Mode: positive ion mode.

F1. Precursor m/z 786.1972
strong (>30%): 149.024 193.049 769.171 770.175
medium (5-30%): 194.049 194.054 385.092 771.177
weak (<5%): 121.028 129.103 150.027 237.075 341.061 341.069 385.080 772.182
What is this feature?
Tentatively O=C1OCCOC(=O)c2ccc(cc2)C(=O)OCCOC(=O)c2ccc(cc2)C(=O)OCCOC(=O)c2ccc(cc2)C(=O)OCCOC(=O)c2ccc1cc2 (C40H32O16, [M+NH4]+). (p = 0.53). tR 14.4 min. Energy setting: 15.
Possible structures for C40H32O16 [M+NH4]+ (probability): 0.53 O=C1OCCOC(=O)c2ccc(cc2)C(=O)OCCOC(=O)c2ccc(cc2)C(=O)OCCOC(=O)c2ccc(cc2)C(=O)OCCOC(=O)c2ccc1cc2; 0.47 not listed
Fragment ions: m/z 121.028 C7H5O2+; m/z 385.092 C20H17O8+

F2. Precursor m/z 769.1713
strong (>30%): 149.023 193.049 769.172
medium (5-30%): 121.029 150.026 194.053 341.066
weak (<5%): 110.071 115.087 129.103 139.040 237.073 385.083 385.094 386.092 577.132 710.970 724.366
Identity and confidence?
Tentatively O=C1OCCOC(=O)c2ccc(cc2)C(=O)OCCOC(=O)c2ccc(cc2)C(=O)OCCOC(=O)c2ccc(cc2)C(=O)OCCOC(=O)c2ccc1cc2 (C40H32O16, [M+H]+). (p = 0.54) The spectrum may be mixed. tR 14.5 min. Energy setting: 15.
Possible structures for C40H32O16 [M+H]+ (probability): 0.54 O=C1OCCOC(=O)c2ccc(cc2)C(=O)OCCOC(=O)c2ccc(cc2)C(=O)OCCOC(=O)c2ccc(cc2)C(=O)OCCOC(=O)c2ccc1cc2; 0.46 not listed
Fragment ions: m/z 121.029 C7H5O2+; m/z 341.066 C18H13O7+; m/z 769.172 C40H33O16+ (precursor)

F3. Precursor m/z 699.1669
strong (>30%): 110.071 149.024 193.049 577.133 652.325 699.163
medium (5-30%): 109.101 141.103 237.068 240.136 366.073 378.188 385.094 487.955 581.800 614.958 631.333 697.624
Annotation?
By mass alone: 110.071 C5H8N3+, 109.101 C8H13+. No confident formula. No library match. The spectrum may be mixed. tR 14.7 min. Energy setting: 15.

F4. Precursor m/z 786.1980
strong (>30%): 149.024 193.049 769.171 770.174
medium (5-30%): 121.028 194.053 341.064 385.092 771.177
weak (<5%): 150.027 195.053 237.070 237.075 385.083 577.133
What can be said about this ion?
Ion formula probably C40H36NO16+. (p = 0.84). tR 14.7 min. Energy setting: 15.
Fragment ions: m/z 121.028 C7H5O2+; m/z 385.092 C20H17O8+

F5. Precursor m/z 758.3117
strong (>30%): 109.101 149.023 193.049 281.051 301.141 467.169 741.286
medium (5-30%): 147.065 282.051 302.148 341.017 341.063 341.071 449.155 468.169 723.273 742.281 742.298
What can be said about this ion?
By mass alone: 147.065 C6H11O4+, 109.101 C8H13+. No confident formula. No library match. The spectrum may be mixed. tR 14.8 min. Energy setting: 15.

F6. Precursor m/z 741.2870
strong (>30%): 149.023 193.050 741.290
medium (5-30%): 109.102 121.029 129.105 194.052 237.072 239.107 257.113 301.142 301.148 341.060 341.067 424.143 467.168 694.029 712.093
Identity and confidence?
By mass alone: 109.102 C8H13+. No confident formula. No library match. The spectrum may be mixed. tR 14.9 min. Energy setting: 15.

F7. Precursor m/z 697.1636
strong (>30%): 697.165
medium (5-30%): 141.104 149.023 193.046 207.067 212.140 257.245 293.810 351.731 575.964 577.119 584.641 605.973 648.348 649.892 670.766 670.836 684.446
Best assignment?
No confident formula. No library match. tR 15.0 min. Energy setting: 15.

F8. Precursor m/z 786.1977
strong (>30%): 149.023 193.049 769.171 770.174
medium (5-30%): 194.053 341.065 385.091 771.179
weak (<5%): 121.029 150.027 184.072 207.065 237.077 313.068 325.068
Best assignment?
Ion formula probably C40H36NO16+. (p = 0.84). tR 15.0 min. Energy setting: 15.
Fragment ions: m/z 121.029 C7H5O2+; m/z 341.065 C18H13O7+; m/z 385.091 C20H17O8+

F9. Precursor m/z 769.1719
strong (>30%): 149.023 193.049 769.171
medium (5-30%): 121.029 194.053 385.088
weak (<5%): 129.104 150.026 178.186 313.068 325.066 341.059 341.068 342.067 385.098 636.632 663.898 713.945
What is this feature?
Tentatively O=C1OCCOC(=O)c2ccc(cc2)C(=O)OCCOC(=O)c2ccc(cc2)C(=O)OCCOC(=O)c2ccc(cc2)C(=O)OCCOC(=O)c2ccc1cc2 (C40H32O16, [M+H]+). (p = 0.53) The spectrum may be mixed. tR 15.1 min. Energy setting: 15.
Possible structures for C40H32O16 [M+H]+ (probability): 0.53 O=C1OCCOC(=O)c2ccc(cc2)C(=O)OCCOC(=O)c2ccc(cc2)C(=O)OCCOC(=O)c2ccc(cc2)C(=O)OCCOC(=O)c2ccc1cc2; 0.47 not listed
Fragment ions: m/z 121.029 C7H5O2+; m/z 769.171 C40H33O16+ (precursor)

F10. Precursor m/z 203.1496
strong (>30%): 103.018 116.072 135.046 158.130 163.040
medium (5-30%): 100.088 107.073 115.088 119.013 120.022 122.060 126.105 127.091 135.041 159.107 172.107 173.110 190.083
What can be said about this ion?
Neutral losses: CH3NO to 158.130. No confident formula. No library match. tR 15.2 min. Energy setting: 15.

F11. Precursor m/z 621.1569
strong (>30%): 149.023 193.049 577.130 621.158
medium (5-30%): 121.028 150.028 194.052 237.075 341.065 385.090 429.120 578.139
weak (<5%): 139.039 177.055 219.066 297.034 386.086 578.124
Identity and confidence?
Tentatively O=C1OCCOCCOC(=O)c2ccc(cc2)C(=O)OCCOC(=O)c2ccc(cc2)C(=O)OCCOC(=O)c2ccc1cc2 (C32H28O13, [M+H]+). (p = 0.57). tR 15.2 min. Energy setting: 15.
Possible structures for C32H28O13 [M+H]+ (probability): 0.57 O=C1OCCOCCOC(=O)c2ccc(cc2)C(=O)OCCOC(=O)c2ccc(cc2)C(=O)OCCOC(=O)c2ccc1cc2; 0.43 not listed
Fragment ions: m/z 121.028 C7H5O2+; m/z 139.039 C7H7O3+; m/z 237.075 C12H13O5+; m/z 429.120 C22H21O9+; m/z 621.158 C32H29O13+ (precursor)

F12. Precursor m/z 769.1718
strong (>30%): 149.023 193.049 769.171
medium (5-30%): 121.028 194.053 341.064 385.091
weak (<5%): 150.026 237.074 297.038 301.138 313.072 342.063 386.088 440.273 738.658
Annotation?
Tentatively O=C1OCCOC(=O)c2ccc(cc2)C(=O)OCCOC(=O)c2ccc(cc2)C(=O)OCCOC(=O)c2ccc(cc2)C(=O)OCCOC(=O)c2ccc1cc2 (C40H32O16, [M+H]+). (p = 0.54). tR 15.4 min. Energy setting: 15.
Possible structures for C40H32O16 [M+H]+ (probability): 0.54 O=C1OCCOC(=O)c2ccc(cc2)C(=O)OCCOC(=O)c2ccc(cc2)C(=O)OCCOC(=O)c2ccc(cc2)C(=O)OCCOC(=O)c2ccc1cc2; 0.46 not listed
Fragment ions: m/z 121.028 C7H5O2+; m/z 769.171 C40H33O16+ (precursor)

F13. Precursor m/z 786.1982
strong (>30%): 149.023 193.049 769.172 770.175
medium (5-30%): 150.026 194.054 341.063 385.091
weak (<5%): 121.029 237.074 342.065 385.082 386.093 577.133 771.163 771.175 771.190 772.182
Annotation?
Ion formula probably C40H36NO16+. (p = 0.84). tR 15.6 min. Energy setting: 15.
Fragment ions: m/z 385.091 C20H17O8+

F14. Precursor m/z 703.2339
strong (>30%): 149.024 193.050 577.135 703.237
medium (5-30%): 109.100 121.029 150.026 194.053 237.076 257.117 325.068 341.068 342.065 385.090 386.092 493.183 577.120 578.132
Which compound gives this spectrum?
No confident formula. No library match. tR 15.6 min. Energy setting: 15.

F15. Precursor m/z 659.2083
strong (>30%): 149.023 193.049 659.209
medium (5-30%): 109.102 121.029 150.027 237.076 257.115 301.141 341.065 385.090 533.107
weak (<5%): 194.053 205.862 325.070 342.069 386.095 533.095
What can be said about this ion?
By mass alone: 109.102 C8H13+. No confident formula. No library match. tR 15.7 min. Energy setting: 15.

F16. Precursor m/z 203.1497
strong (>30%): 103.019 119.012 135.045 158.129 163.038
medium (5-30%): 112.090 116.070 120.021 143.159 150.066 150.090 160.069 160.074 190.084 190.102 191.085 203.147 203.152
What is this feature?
Neutral losses: CH3NO to 158.129. By mass alone: 158.129 C7H16N3O+. No confident formula. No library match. tR 15.7 min. Energy setting: 15.

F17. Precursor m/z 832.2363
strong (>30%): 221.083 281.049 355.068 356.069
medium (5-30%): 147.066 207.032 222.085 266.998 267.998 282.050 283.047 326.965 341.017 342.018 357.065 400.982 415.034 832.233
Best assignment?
By mass alone: 147.066 C6H11O4+. No confident formula. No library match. tR 15.8 min. Energy setting: 15.

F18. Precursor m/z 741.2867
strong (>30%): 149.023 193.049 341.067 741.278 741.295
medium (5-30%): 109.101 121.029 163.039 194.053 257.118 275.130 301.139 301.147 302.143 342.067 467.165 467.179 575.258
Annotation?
By mass alone: 109.101 C8H13+. No confident formula. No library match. tR 15.8 min. Energy setting: 15.

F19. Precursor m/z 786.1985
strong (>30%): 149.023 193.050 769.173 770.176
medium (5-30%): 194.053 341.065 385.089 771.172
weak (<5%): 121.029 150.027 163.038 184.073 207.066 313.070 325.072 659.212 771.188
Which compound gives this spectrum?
Tentatively O=C1OCCOC(=O)c2ccc(cc2)C(=O)OCCOC(=O)c2ccc(cc2)C(=O)OCCOC(=O)c2ccc(cc2)C(=O)OCCOC(=O)c2ccc1cc2 (C40H32O16, [M+NH4]+). (p = 0.53). tR 15.8 min. Energy setting: 15.
Possible structures for C40H32O16 [M+NH4]+ (probability): 0.53 O=C1OCCOC(=O)c2ccc(cc2)C(=O)OCCOC(=O)c2ccc(cc2)C(=O)OCCOC(=O)c2ccc(cc2)C(=O)OCCOC(=O)c2ccc1cc2; 0.47 not listed
Fragment ions: m/z 341.065 C18H13O7+

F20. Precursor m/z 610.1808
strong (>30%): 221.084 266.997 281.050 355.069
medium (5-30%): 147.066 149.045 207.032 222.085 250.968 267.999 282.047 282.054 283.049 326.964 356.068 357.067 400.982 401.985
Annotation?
By mass alone: 149.045 C5H9O5+, 147.066 C6H11O4+. No confident formula. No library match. tR 15.9 min. Energy setting: 15.

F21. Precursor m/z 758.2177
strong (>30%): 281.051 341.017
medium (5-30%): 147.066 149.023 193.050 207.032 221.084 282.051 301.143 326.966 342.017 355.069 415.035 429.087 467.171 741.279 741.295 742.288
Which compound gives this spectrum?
No confident formula. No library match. tR 15.9 min. Energy setting: 15.

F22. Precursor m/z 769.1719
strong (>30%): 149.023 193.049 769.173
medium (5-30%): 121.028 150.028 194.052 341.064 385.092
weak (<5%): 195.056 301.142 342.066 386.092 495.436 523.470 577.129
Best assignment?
Tentatively O=C1OCCOC(=O)c2ccc(cc2)C(=O)OCCOC(=O)c2ccc(cc2)C(=O)OCCOC(=O)c2ccc(cc2)C(=O)OCCOC(=O)c2ccc1cc2 (C40H32O16, [M+H]+). (p = 0.54). tR 15.9 min. Energy setting: 15.
Possible structures for C40H32O16 [M+H]+ (probability): 0.54 O=C1OCCOC(=O)c2ccc(cc2)C(=O)OCCOC(=O)c2ccc(cc2)C(=O)OCCOC(=O)c2ccc(cc2)C(=O)OCCOC(=O)c2ccc1cc2; 0.46 not listed
Fragment ions: m/z 121.028 C7H5O2+; m/z 385.092 C20H17O8+; m/z 769.173 C40H33O16+ (precursor)

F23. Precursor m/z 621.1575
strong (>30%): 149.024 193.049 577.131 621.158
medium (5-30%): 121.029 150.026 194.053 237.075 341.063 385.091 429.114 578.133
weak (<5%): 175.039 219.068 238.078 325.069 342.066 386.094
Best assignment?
Tentatively O=C1OCCOCCOC(=O)c2ccc(cc2)C(=O)OCCOC(=O)c2ccc(cc2)C(=O)OCCOC(=O)c2ccc1cc2 (C32H28O13, [M+H]+). (p = 0.57). tR 16.0 min. Energy setting: 15.
Possible structures for C32H28O13 [M+H]+ (probability): 0.57 O=C1OCCOCCOC(=O)c2ccc(cc2)C(=O)OCCOC(=O)c2ccc(cc2)C(=O)OCCOC(=O)c2ccc1cc2; 0.43 not listed
Fragment ions: m/z 121.029 C7H5O2+; m/z 621.158 C32H29O13+ (precursor)

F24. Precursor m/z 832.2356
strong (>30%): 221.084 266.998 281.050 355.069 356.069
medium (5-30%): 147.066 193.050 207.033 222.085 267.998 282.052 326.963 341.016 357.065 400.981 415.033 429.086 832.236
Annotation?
By mass alone: 147.066 C6H11O4+. No confident formula. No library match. tR 16.1 min. Energy setting: 15.

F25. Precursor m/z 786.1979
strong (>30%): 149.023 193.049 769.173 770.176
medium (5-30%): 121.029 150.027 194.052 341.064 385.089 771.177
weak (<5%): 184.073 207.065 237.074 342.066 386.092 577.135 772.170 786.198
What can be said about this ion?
Tentatively O=C1OCCOC(=O)c2ccc(cc2)C(=O)OCCOC(=O)c2ccc(cc2)C(=O)OCCOC(=O)c2ccc(cc2)C(=O)OCCOC(=O)c2ccc1cc2 (C40H32O16, [M+NH4]+). (p = 0.53). tR 16.1 min. Energy setting: 15.
Possible structures for C40H32O16 [M+NH4]+ (probability): 0.53 O=C1OCCOC(=O)c2ccc(cc2)C(=O)OCCOC(=O)c2ccc(cc2)C(=O)OCCOC(=O)c2ccc(cc2)C(=O)OCCOC(=O)c2ccc1cc2; 0.47 not listed
Fragment ions: m/z 121.029 C7H5O2+; m/z 786.198 C40H36NO16+ (precursor)

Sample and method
Mass spectrometer: Waters SYNAPT G2-S
